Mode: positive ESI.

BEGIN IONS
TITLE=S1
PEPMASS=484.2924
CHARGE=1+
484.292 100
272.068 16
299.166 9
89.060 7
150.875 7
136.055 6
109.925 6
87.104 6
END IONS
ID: [M+Na]+ of C29H39N3O2, probably echinulin, C=CC(C)(C)c1[nH]c2c(CC=C(C)C)cc(CC=C(C)C)cc2c1CC1N=C(O)C(C)N=C1O. Likely class: Carboxylic acids and derivatives. Another ion of the same compound would help confirm this. (p = 0.79). RT 9.6 min.
Peak formulas, by exact mass: 272.068 C16H11NNaO2+; 299.166 C22H21N+•; 484.292 C29H39N3NaO2+ precursor

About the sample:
Listed for the study as a whole: Bacteria, Fungi
Mass spectrometer: Q Exactive Plus
Setting: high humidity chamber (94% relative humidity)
Material: building material coupon swab
Dataset: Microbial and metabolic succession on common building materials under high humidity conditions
